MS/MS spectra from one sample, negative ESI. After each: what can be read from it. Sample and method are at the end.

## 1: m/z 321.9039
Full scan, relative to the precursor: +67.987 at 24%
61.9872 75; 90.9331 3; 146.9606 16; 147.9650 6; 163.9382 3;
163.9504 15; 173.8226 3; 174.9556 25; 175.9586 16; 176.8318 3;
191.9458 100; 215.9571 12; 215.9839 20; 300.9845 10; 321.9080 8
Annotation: Likely inorganic or metal-containing ion. RT = 699 s Energy setting: 40.

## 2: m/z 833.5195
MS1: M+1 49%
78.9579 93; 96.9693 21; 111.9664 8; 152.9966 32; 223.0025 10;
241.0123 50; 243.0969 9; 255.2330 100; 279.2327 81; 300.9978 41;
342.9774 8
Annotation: Composition C43H78O13P-; not identified further. RT = 698 s Energy setting: 40.

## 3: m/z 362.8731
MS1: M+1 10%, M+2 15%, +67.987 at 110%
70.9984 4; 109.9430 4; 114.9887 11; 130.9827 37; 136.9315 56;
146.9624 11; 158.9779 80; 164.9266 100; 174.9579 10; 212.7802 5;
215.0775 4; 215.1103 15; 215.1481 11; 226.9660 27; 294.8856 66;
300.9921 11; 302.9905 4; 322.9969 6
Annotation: Likely inorganic or metal-containing ion. RT = 698 s Energy setting: 40.

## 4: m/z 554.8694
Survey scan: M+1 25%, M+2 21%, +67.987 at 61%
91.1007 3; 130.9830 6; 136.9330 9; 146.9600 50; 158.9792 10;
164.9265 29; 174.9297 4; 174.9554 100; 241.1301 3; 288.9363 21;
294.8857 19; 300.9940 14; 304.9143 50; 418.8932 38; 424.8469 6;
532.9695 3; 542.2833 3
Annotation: Likely inorganic or metal-containing ion. RT = 698 s Energy setting: 40.

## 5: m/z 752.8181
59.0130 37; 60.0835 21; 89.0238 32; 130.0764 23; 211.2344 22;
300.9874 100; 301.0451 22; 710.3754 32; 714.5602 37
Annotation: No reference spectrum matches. Formula: undetermined. The spectrum may be mixed. RT = 700 s Energy setting: 40.

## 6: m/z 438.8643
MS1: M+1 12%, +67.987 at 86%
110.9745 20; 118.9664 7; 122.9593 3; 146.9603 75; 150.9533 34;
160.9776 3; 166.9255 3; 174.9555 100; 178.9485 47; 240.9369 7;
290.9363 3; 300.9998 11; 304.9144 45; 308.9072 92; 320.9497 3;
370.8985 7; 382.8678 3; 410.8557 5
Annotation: Likely inorganic or metal-containing ion. RT = 698 s Energy setting: 40.

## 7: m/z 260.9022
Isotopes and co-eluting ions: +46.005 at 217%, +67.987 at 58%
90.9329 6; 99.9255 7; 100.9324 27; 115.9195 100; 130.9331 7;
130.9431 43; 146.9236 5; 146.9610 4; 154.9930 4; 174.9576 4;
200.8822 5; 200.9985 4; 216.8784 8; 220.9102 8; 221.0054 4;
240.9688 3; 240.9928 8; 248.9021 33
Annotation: Likely inorganic or metal-containing ion. RT = 699 s Energy setting: 40.

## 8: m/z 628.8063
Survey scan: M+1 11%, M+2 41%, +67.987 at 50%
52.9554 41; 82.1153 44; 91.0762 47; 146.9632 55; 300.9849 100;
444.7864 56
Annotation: Likely inorganic or metal-containing ion. RT = 698 s Energy setting: 40.

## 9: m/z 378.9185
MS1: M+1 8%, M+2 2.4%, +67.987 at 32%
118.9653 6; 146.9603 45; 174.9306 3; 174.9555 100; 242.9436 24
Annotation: Likely inorganic or metal-containing ion. RT = 701 s Energy setting: 40.

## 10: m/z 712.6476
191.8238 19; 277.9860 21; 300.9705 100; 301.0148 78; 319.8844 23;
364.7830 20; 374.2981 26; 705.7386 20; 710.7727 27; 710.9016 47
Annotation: Best ion formula, uncertain: C43H86NO6-. A better scan would help confirm this. Much of the strong signal is not assigned to this ion. The spectrum may be mixed. RT = 699 s Energy setting: 40.

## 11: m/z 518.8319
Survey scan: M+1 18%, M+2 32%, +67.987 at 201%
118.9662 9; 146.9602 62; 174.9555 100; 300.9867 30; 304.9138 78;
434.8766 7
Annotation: Likely inorganic or metal-containing ion. RT = 699 s Energy setting: 40.

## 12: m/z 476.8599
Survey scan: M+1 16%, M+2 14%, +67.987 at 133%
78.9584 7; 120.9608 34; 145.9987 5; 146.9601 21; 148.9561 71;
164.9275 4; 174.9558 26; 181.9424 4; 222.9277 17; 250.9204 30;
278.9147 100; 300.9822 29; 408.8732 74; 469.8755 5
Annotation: Likely inorganic or metal-containing ion. RT = 700 s Energy setting: 40.

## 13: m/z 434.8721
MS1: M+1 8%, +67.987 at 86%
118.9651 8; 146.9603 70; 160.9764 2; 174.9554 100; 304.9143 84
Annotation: Likely inorganic or metal-containing ion. RT = 698 s Energy setting: 40.

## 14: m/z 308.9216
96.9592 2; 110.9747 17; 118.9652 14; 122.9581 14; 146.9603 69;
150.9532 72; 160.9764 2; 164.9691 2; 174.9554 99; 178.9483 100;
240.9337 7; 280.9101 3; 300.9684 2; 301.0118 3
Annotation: Likely inorganic or metal-containing ion. The spectrum may be mixed. RT = 699 s Energy setting: 40.

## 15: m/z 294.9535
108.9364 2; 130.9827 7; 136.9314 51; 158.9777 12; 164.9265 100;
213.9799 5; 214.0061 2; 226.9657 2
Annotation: Likely inorganic or metal-containing ion. The spectrum may be mixed. RT = 700 s Energy setting: 40.

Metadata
Species: Triticum aestivum
Acquired on: Thermo Q Exactive HF-X Orbitrap
Extract: 80% methanol
Material: grain
Method: negative polarity, C18
Strain: Zhoumai 22
Sample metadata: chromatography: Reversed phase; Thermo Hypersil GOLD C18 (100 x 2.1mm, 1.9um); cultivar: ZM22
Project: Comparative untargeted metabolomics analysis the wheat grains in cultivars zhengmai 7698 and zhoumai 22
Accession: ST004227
